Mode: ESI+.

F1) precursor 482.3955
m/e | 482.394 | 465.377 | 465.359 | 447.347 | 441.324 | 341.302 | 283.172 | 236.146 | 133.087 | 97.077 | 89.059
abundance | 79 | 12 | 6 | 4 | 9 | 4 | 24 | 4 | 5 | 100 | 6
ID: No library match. No formula scored well. Fragments with one fitting formula: 97.077 C5H9N2+, 89.059 C4H9O2+. Elutes at 177 s.

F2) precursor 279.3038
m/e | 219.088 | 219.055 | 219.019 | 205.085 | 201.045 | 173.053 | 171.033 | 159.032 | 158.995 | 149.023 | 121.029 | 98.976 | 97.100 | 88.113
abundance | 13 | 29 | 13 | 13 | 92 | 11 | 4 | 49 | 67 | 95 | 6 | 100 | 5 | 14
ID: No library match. No formula scored well. Fragments with one fitting formula: 97.100 C7H13+. Elutes at 155 s.

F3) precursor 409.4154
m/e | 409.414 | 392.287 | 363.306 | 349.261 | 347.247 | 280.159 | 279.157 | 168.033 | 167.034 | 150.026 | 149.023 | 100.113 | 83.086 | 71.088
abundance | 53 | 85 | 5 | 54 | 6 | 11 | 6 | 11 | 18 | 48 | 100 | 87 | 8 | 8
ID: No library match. No formula scored well. Fragments with one fitting formula: 100.113 C6H14N+, 83.086 C6H11+. Elutes at 213 s.

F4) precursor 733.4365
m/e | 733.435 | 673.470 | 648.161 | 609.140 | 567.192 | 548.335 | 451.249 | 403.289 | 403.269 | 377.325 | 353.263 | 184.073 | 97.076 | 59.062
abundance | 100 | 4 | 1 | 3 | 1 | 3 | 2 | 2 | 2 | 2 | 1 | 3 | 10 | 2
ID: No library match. No formula scored well. Fragments with one fitting formula: 97.076 C5H9N2+. Elutes at 157 s.

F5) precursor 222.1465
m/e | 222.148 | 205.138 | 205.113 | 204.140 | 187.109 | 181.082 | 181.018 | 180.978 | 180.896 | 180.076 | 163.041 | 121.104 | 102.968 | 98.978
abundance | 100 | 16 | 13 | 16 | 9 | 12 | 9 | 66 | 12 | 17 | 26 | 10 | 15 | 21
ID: Tentative composition C13H20NO2+. This spectrum alone may not be enough to confirm it. Elutes at 148 s.

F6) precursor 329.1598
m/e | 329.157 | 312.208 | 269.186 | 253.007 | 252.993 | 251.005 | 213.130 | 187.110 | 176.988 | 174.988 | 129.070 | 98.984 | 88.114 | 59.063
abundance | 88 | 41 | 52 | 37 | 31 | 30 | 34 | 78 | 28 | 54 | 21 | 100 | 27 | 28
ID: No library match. No formula scored well. Fragments with one fitting formula: 129.070 C10H9+. Elutes at 87 s.

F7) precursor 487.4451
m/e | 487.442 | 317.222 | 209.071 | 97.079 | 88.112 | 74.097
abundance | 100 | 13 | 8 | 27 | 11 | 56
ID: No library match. No formula scored well. Fragments with one fitting formula: 88.112 C5H14N+, 74.097 C4H12N+. Elutes at 248 s.

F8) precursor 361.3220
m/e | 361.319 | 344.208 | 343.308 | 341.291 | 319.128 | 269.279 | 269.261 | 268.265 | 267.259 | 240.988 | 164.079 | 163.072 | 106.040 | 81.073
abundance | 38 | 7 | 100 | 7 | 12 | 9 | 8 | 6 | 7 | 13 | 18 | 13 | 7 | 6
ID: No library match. Ranked ion formulas (unconfirmed): C23H41N2O+ 0.32. Elutes at 218 s.

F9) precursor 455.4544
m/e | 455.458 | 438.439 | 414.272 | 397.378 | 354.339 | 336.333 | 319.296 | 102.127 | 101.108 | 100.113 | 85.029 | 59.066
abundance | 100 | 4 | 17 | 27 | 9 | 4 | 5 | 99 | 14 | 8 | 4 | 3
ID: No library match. Ranked ion formulas (unconfirmed): C28H59N2O2+ 0.27. Fragments with one fitting formula: 102.127 C6H16N+, 101.108 C5H13N2+. Elutes at 154 s.

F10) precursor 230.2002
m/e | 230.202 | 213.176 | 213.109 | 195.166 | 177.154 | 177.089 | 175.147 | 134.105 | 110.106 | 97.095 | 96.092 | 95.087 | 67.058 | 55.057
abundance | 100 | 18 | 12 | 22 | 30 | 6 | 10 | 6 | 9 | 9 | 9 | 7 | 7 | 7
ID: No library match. No formula scored well. Elutes at 180 s.

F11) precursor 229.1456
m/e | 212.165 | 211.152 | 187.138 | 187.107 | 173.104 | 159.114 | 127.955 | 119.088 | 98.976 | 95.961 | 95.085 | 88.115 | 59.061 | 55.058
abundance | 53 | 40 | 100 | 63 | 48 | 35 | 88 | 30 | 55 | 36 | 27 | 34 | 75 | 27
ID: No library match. No formula scored well. Fragments with one fitting formula: 95.085 C7H11+, 59.061 C2H7N2+. Elutes at 80 s.

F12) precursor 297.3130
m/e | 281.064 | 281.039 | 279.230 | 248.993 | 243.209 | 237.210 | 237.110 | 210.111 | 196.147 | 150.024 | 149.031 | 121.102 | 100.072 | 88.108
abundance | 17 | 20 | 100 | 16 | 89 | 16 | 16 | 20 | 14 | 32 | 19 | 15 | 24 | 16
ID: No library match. No formula scored well. Elutes at 155 s.

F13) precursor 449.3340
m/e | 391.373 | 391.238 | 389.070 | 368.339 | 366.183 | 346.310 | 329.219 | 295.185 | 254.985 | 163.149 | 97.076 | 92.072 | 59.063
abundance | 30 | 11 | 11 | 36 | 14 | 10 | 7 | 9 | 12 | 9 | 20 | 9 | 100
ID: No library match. No formula scored well. Fragments with one fitting formula: 97.076 C5H9N2+, 92.072 C3H10NO2+. Elutes at 138 s.

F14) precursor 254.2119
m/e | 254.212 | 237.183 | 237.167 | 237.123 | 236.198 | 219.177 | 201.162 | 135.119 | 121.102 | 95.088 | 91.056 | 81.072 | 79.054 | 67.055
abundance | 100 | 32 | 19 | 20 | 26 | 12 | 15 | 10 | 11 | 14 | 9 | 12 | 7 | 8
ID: Tentative composition C15H28NO2+. Elutes at 176 s.

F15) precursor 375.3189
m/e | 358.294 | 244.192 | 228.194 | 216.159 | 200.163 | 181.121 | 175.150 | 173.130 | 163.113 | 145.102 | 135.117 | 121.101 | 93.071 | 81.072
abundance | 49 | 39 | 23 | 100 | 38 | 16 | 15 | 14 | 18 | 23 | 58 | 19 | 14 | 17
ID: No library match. Ranked ion formulas (unconfirmed): C20H43N2O4+ 0.83. Under C20H43N2O4+: peaks explained: 358.294 C20H40NO4+, 244.192 C13H26NO3+, 228.194 C13H26NO2+, 216.159 C11H22NO3+, 200.163 C11H22NO2+, 163.113 C11H15O+, 145.102 C11H13+, 135.117 C10H15+, 121.101 C9H13+. Mass differences fit NH3 to 358.294. Elutes at 136 s.

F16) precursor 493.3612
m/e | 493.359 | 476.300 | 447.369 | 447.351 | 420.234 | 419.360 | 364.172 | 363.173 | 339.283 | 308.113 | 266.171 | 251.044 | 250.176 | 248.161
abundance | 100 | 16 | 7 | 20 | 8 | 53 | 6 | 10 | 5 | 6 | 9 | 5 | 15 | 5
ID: Tentative composition C26H50N2NaO5+. (p = 0.52). Elutes at 79 s.
Peak assignments: 493.359 = precursor | 419.360 = C24H48N2NaO2+ | 266.171 = C13H25NNaO3+ | 250.176 = C13H25NNaO2+ | 248.161 = C13H23NNaO2+

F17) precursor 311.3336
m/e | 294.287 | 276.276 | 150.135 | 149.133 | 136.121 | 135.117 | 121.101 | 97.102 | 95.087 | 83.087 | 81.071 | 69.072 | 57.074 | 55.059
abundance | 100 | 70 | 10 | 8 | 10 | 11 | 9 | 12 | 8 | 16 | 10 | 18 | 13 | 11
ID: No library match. No formula scored well. Fragments with one fitting formula: 97.102 C7H13+. Elutes at 213 s.

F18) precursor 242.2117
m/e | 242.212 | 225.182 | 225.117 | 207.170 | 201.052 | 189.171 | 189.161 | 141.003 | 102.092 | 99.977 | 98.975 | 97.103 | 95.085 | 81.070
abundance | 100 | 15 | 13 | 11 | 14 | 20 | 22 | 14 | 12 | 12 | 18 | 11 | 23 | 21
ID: Tentative composition C14H28NO2+. Elutes at 109 s.

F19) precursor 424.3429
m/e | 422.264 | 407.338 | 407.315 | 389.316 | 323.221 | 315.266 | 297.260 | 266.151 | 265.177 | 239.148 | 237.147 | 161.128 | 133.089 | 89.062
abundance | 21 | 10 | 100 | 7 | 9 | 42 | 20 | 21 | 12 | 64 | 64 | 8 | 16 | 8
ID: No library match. No formula scored well. Elutes at 172 s.

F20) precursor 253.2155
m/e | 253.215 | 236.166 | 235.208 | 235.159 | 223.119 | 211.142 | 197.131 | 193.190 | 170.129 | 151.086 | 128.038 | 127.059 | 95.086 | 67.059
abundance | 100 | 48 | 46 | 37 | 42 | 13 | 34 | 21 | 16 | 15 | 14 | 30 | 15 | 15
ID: Tentative composition C16H29O2+. Elutes at 86 s.

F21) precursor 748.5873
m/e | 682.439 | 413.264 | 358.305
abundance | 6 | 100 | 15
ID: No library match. Ranked ion formulas (unconfirmed): C41H83NO8P+ 0.16. Elutes at 230 s.

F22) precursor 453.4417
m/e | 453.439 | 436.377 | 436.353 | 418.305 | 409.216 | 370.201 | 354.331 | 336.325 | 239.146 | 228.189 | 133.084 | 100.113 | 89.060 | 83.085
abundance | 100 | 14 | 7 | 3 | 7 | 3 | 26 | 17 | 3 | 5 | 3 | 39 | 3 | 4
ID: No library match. No formula scored well. Fragments with one fitting formula: 100.113 C6H14N+, 89.060 C4H9O2+, 83.085 C6H11+. Elutes at 159 s.

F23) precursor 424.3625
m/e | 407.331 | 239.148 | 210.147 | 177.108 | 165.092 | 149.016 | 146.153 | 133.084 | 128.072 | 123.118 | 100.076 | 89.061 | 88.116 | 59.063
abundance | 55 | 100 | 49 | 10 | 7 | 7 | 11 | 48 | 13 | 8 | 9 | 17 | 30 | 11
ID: Tentative composition C22H50NO6+. Elutes at 245 s.

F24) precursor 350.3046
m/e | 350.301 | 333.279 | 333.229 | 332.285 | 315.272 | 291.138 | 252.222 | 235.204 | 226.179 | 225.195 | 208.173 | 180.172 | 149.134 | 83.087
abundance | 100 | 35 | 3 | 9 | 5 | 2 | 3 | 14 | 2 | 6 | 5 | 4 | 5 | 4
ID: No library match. Ranked ion formulas (unconfirmed): C22H40NO2+ 0.77. Top candidate: [M+H]+ of C22H39NO2. Under C22H40NO2+: assigned ions: 333.279 C22H37O2+, 235.204 C16H27O+, 226.179 C13H24NO2+. Mass differences fit NH3 to 333.279. Elutes at 96 s.

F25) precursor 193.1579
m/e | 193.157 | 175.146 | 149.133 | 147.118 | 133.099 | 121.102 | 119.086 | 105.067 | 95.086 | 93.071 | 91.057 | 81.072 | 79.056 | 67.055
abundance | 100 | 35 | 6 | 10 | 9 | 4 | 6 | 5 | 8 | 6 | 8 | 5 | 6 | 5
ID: The ion is C13H21O+. This scan alone may not settle the call. Elutes at 179 s.

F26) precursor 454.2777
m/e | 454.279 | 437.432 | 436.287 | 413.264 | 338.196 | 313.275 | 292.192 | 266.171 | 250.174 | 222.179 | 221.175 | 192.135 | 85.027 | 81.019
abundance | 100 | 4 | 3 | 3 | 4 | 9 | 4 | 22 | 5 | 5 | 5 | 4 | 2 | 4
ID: Tentative composition C24H40NO7+. (p = 0.56). Elutes at 110 s.
Peak assignments: 454.279 = precursor | 338.196 = C18H28NO5+ | 313.275 = C19H37O3+ | 292.192 = C17H26NO3+ | 221.175 = C11H25O4+
Ranked candidates for C24H39NO7 [M+H]+: Delcosine, CCN1CC2(COC)CCC(O)C34C5CC6C(OC)CC(O)(C5C6O)C(O)(C(OC)C23)C14: 0.37 | other: 0.63

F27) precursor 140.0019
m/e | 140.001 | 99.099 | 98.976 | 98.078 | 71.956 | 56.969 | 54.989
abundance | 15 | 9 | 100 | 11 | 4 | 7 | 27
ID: Reads as inorganic or metal-containing ion. (p = 0.80). Elutes at 210 s.

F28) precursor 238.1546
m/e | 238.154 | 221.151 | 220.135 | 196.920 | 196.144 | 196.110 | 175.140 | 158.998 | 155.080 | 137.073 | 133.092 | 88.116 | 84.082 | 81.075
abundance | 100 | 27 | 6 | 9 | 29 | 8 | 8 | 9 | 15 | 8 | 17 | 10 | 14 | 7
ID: Tentative composition C12H20N3O2+. This ion alone may not settle the call. Elutes at 247 s.

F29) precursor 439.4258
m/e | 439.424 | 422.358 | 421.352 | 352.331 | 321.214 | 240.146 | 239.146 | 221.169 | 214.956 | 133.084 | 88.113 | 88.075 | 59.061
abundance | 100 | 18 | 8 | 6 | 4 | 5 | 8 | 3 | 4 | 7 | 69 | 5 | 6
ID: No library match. No formula scored well. Fragments with one fitting formula: 88.075 C4H10NO+, 59.061 C2H7N2+. Elutes at 141 s.

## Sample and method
Organism: Homo sapiens
Strain: GSC 8-11
Material: cultured cells
Genotype: ACADM knockdown (shACADM4)
Title: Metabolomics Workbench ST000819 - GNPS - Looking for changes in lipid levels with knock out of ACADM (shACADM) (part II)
